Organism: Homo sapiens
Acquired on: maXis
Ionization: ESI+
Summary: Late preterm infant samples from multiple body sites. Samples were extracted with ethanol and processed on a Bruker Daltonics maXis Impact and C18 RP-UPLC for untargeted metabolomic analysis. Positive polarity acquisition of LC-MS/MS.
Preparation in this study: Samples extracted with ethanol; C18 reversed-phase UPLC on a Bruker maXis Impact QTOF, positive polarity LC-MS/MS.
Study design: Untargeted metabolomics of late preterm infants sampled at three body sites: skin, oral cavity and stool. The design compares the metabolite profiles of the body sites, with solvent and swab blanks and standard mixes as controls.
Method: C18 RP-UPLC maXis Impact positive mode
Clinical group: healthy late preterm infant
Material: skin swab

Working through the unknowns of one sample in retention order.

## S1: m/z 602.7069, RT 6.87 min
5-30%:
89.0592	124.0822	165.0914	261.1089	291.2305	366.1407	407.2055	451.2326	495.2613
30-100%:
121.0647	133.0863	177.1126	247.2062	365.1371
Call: Small ions: 89.0592 C4H9O2+. Formula: undetermined. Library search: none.

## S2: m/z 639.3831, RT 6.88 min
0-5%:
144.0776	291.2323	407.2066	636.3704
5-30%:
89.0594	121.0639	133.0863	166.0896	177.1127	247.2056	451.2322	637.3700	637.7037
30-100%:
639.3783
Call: Small ions: 89.0594 C4H9O2+. Formula: undetermined. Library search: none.

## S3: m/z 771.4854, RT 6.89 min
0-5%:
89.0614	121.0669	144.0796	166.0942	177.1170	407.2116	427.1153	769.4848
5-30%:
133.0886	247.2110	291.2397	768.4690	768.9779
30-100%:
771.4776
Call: Small ions: 89.0614 C4H9O2+. Formula: undetermined. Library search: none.

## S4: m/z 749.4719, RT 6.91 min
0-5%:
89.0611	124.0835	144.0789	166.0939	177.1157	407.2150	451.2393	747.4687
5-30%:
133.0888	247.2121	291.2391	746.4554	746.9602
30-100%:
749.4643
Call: Small ions: 89.0611 C4H9O2+. Formula: undetermined. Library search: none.

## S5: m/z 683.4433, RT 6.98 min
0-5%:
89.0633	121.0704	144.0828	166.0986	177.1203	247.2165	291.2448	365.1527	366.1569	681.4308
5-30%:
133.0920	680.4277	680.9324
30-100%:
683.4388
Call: Best ion formula, uncertain: C35H64NaO11+. A better scan would help confirm this.

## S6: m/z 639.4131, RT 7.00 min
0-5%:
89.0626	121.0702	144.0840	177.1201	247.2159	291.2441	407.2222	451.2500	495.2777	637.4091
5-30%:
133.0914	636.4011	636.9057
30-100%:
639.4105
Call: Best ion formula, uncertain: C33H60NaO10+. A better scan would help confirm this.

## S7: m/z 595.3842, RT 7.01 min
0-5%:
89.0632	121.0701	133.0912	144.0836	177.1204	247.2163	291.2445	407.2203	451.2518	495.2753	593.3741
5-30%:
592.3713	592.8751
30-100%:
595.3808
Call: Best ion formula, uncertain: C31H56NaO9+. A better scan would help confirm this.

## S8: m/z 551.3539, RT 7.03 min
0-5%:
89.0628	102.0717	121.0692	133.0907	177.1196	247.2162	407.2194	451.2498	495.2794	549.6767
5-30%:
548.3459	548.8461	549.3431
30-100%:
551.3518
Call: Best ion formula, uncertain: C29H52NaO8+. This ion alone may not settle the call.

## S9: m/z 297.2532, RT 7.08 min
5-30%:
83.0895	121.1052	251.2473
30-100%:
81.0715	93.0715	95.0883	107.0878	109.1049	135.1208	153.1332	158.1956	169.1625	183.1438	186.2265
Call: Losses from the precursor: CH2O2 to 251.2473. Small ions: 93.0715 C7H9+, 81.0715 C6H9+. Formula: undetermined. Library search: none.

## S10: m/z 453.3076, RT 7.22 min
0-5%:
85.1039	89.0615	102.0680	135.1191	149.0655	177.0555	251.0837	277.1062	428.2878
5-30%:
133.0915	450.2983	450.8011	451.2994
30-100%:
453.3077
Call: Best ion formula, uncertain: C22H45O9+. This spectrum alone may not be enough to confirm it.

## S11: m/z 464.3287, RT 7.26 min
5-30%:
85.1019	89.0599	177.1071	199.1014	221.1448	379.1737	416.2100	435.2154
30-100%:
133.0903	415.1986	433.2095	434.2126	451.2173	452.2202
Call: Small ions: 89.0599 C4H9O2+, 85.1019 C6H13+. Formula: undetermined. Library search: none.

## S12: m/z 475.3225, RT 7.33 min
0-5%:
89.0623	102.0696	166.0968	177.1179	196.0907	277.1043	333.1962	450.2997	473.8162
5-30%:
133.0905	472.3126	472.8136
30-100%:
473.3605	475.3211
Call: Best ion formula, uncertain: C27H43N2O5+. This spectrum alone may not be enough to confirm it.

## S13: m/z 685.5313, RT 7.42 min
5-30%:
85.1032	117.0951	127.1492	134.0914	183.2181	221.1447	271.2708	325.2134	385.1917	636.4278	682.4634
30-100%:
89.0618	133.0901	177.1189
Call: Small ions: 127.1492 C9H19+, 89.0618 C4H9O2+, 85.1032 C6H13+. Formula: undetermined. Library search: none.

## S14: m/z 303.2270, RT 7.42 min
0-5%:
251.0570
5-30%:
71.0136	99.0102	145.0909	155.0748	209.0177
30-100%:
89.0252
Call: Small ions: 71.0136 C3H3O2+. Candidate ion formulas, none certain: C15H31N2O4+ 0.10. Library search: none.

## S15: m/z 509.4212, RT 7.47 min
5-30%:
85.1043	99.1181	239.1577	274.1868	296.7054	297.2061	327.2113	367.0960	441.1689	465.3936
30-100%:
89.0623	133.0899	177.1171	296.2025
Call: Small ions: 99.1181 C7H15+. Formula: undetermined. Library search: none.

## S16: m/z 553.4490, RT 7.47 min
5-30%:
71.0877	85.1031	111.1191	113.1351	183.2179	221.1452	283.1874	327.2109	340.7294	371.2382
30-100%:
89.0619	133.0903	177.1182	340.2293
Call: Best ion formula, uncertain: C28H61N2O8+. This ion alone may not settle the call. Much of the strong signal is not assigned to this ion.

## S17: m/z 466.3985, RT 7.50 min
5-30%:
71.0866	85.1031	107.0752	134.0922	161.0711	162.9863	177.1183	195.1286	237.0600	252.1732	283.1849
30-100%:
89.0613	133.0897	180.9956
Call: Small ions: 89.0613 C4H9O2+, 85.1031 C6H13+, 71.0866 C5H11+. Formula: undetermined. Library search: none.

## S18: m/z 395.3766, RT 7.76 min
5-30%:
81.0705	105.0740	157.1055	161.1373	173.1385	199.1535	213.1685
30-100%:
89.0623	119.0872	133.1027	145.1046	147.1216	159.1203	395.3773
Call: Small ions: 81.0705 C6H9+. Formula: undetermined. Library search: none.

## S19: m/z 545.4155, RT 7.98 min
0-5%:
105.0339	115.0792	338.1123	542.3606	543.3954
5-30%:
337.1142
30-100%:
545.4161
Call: Best ion formula, uncertain: C32H58NaO5+. This ion alone may not settle the call.

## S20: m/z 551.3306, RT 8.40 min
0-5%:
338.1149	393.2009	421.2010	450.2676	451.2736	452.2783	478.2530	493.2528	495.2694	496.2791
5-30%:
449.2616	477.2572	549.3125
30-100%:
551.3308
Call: Best ion formula, uncertain: C33H44FN2O4+. A better scan would help confirm this.
Structure candidates for C33H43FN2O4 [M+H]+, most likely first: Cc1nc2c(cc(C3CCC(C)(C)CC3)n2C)c(-c2cc(F)c3c(c2C)CCCO3)c1C(OC(C)(C)C)C(=O)O 0.27; other 0.73
Peak assignments: 393.2009 C24H26FN2O2+; 477.2572 C29H34FN2O3+ (C4H10O lost); 493.2528 C29H34FN2O4+ (C4H10 lost); 495.2694 C29H36FN2O4+ (C4H8 lost); 551.3308 C33H44FN2O4+ (precursor)

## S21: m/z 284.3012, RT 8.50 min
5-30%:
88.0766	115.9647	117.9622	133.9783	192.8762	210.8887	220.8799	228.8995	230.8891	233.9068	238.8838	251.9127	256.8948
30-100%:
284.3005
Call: Likely inorganic or metal-containing ion. A better scan would help confirm this.

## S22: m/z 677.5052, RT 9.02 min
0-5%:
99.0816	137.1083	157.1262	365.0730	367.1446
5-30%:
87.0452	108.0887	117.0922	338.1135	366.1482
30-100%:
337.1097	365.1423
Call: Best ion formula, uncertain: C37H70N2NaO7+. A better scan would help confirm this.

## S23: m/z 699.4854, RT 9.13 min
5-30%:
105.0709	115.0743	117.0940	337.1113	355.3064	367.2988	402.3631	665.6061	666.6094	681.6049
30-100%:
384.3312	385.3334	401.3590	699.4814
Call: A weak lead: PC 30:4, C38H68NO8P, [M+H]+. What was isolated is the M+1 isotope of that ion.

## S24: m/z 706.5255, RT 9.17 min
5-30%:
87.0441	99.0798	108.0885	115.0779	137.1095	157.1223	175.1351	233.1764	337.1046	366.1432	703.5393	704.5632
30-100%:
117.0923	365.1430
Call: Small ions: 137.1095 C8H13N2+, 87.0441 C4H7O2+. Formula: undetermined. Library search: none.

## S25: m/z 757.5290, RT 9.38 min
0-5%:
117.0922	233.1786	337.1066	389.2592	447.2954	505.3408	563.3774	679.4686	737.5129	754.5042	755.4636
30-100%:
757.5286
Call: Best ion formula, uncertain: C42H75N2NaO6P+. This ion alone may not settle the call.
Peak assignments: 117.0922 C6H13O2+; 757.5286 C42H75N2NaO6P+ (precursor)

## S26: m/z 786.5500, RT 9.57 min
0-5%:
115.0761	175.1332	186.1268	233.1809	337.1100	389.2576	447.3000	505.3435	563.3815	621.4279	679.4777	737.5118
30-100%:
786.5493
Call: A weak lead: PC O-36:6, C44H78NO7P, [M+Na]+. This ion alone may not settle the call.
Peak assignments: 115.0761 C6H11O2+; 175.1332 C9H19O3+; 786.5493 C44H78NNaO7P+ (precursor)

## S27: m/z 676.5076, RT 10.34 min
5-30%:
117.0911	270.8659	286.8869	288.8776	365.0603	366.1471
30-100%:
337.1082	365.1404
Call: Candidate ion formulas, none certain: C47H66NO2+ 0.10. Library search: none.

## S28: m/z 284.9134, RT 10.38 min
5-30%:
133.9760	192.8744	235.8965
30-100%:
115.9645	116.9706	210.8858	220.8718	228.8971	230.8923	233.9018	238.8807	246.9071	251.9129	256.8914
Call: Likely inorganic or metal-containing ion.

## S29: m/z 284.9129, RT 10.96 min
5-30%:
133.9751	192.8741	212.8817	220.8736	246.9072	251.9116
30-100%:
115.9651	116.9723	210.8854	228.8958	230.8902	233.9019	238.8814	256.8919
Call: Likely inorganic or metal-containing ion.
